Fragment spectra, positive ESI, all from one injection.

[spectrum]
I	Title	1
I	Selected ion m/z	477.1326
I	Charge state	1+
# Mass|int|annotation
60.045|24|C2H6NO+
130.065|12|C9H8N+
208.076|19|C14H10NO+
220.076|11|
222.054|11|C14H8NO2+
233.083|16|
234.091|15|C16H12NO+
236.070|45|C15H10NO2+
258.042|12|C10H12NO5S+
260.071|39|C17H10NO2+
261.078|41|
262.086|17|C17H12NO2+
278.082|18|C17H12NO3+
288.065|20|C12H16O6S+•
289.073|34|C12H17O6S+
306.075|30|C18H12NO4+
307.083|11|C12H19O7S+
340.064|100|C18H14NO4S+
368.059|24|C19H14NO5S+
386.068|47|C19H16NO6S+ (C3H9NO2 lost)
418.094|14|C20H20NO7S+ (C2H5NO lost)
477.129|19|precursor
-> Likely formula C22H24N2O8S ([M+H]+, ion C22H25N2O8S+). Confidence 0.84. Observed at 101 s.

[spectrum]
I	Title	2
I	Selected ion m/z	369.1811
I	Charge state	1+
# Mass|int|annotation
108.081|4|C7H10N+
130.065|9|C9H8N+
152.070|23|C8H10NO2+
158.060|6|C10H8NO+
160.075|4|C10H10NO+
178.086|10|C10H12NO2+
180.102|11|C10H14NO2+
196.096|7|C10H14NO3+
206.096|4|C15H12N+
220.113|4|C16H14N+
234.092|4|C16H12NO+
234.128|6|C17H16N+
244.111|3|C18H14N+
248.107|10|C17H14NO+
262.123|14|C18H16NO+
290.117|9|C19H16NO2+ (C2H9NO2 lost)
294.148|5|C19H20NO2+ (C2H5NO2 lost)
322.144|9|C20H20NO3+ (CH5NO lost)
325.154|6|C19H21N2O3+ (C2H4O lost)
337.155|8|C20H21N2O3+ (CH4O lost)
351.169|10|C21H23N2O3+ (H2O lost)
369.181|100|precursor
-> [M+H]+ of C21H24N2O4; probably CC=C1C[N+](C)([O-])C2Cc3c([nH]c4ccccc34)C(=O)CC1C2C(=O)OC or a near isomer. This scan alone may not settle the call. Confidence 0.75. Observed at 101 s.
Candidates for C21H24N2O4 [M+H]+, with the chance of each: CC=C1C[N+](C)([O-])C2Cc3c([nH]c4ccccc34)C(=O)CC1C2C(=O)OC 45%; 16-Epivoacarpine, CC=C1CN2C3Cc4c([nH]c5ccccc45)C2(O)CC1C3(CO)C(=O)OC 4%; CC=C1CNC2Cc3c([nH]c4ccccc34)C(=O)CC1C2(CO)C(=O)OC (in silico) 3%; other 48%

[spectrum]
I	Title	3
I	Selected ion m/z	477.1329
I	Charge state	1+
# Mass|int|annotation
60.045|21|C2H6NO+
130.065|11|C9H8N+
233.083|14|C16H11NO+•
234.091|12|C16H12NO+
236.071|39|C15H10NO2+
258.043|12|C10H12NO5S+
260.071|35|C17H10NO2+
261.078|38|
262.086|17|C17H12NO2+
264.065|9|C16H10NO3+
278.080|18|C17H12NO3+
288.066|21|C12H16O6S+•
289.073|36|C12H17O6S+
306.076|40|C18H12NO4+
307.083|12|C12H19O7S+
340.064|100|C18H14NO4S+
358.073|11|C18H16NO5S+
368.059|26|C19H14NO5S+
386.069|61|C19H16NO6S+ (C3H9NO2 lost)
418.096|15|C20H20NO7S+ (C2H5NO lost)
445.108|10|C21H21N2O7S+ (CH4O lost)
477.129|15|precursor
-> Likely formula C22H24N2O8S ([M+H]+, ion C22H25N2O8S+). Confidence 0.84. Observed at 103 s.

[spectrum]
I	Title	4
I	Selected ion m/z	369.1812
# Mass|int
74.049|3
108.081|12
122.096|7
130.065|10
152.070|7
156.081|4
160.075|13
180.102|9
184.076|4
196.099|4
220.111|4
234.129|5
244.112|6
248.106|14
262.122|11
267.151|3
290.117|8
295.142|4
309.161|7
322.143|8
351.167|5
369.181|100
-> Mass differences fit C2H4O2 to 309.161. Ranked ion formulas (unconfirmed): C21H25N2O4+, score 0.89. Top candidate: [M+H]+ of C21H24N2O4. Under C21H25N2O4+: peaks explained: 322.143 C20H20NO3+, 309.161 C19H21N2O2+, 290.117 C19H16NO2+, 262.122 C18H16NO+, 248.106 C17H14NO+, 244.112 C18H14N+, 220.111 C16H14N+, 184.076 C12H10NO+, 180.102 C10H14NO2+, 160.075 C10H10NO+, 156.081 C11H10N+, 152.070 C8H10NO2+, 130.065 C9H8N+, 122.096 C8H12N+, 108.081 C7H10N+. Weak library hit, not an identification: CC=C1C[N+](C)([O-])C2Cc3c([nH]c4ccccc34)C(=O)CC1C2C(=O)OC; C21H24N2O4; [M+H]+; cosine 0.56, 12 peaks. Observed at 104 s.

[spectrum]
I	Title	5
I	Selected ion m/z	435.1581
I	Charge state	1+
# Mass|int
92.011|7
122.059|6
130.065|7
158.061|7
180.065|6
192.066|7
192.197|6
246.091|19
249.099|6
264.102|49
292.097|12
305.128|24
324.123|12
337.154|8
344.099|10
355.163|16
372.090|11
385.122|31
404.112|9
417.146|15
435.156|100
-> Mass differences fit H2O to 417.146. Fragments with one fitting formula: 130.065 C9H8N+. Formula: undetermined. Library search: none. Observed at 106 s.

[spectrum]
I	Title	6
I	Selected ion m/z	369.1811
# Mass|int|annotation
56.980|3|
106.077|5|C8H10+•
108.081|10|C7H10N+
130.065|8|C9H8N+ indolylmethyl (quinolinium)
160.075|8|C10H10NO+
180.102|17|C10H14NO2+
222.771|5|
234.128|14|C17H16N+
248.106|11|C17H14NO+
262.123|11|C18H16NO+
280.133|5|C18H18NO2+ (C3H7NO2 lost)
290.118|10|C19H16NO2+ (C2H9NO2 lost)
294.150|7|C19H20NO2+ (C2H5NO2 lost)
322.144|14|C20H20NO3+ (CH5NO lost)
369.181|100|precursor
-> [M+H]+ of C21H24N2O4, probably CC=C1C[N+](C)([O-])C2Cc3c([nH]c4ccccc34)C(=O)CC1C2C(=O)OC. Confidence 0.86. Observed at 106 s.
Candidates for C21H24N2O4 [M+H]+, with the chance of each: CC=C1C[N+](C)([O-])C2Cc3c([nH]c4ccccc34)C(=O)CC1C2C(=O)OC 86%; other 14%

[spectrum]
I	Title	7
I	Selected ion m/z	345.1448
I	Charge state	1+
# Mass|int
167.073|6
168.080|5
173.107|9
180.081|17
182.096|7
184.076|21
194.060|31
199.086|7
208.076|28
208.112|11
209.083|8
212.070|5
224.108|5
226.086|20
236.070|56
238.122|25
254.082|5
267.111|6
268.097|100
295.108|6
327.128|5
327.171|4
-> Ranked ion formulas (unconfirmed): C18H21N2O5+, score 0.86. Top candidate: [M+H]+ of C18H20N2O5. Under C18H21N2O5+: main product ions: 295.108 C17H15N2O3+, 268.097 C16H14NO3+, 254.082 C15H12NO3+, 238.122 C16H16NO+, 236.070 C15H10NO2+, 226.086 C14H12NO2+, 212.070 C13H10NO2+, 208.112 C15H14N+, 208.076 C14H10NO+, 199.086 C12H11N2O+, 194.060 C13H8NO+, 184.076 C12H10NO+, 182.096 C13H12N+, 180.081 C13H10N+, 173.107 C11H13N2+, 168.080 C12H10N+. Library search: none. Observed at 106 s.

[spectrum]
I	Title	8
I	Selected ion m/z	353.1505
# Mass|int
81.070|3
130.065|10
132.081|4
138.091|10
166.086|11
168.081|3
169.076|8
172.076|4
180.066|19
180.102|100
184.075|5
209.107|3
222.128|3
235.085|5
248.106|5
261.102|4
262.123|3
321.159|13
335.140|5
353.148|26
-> Reads as calcium adduct ion (CaC17H26N2O2Na+). Confidence 0.57. Observed at 107 s.

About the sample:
Instrument: LTQ Orbitrap
Run details: run type: standard; material: pure plant-isolated natural compound; method: positive mode, LTQ Orbitrap
Study: MSMS-Chooser-[PF017811-01]
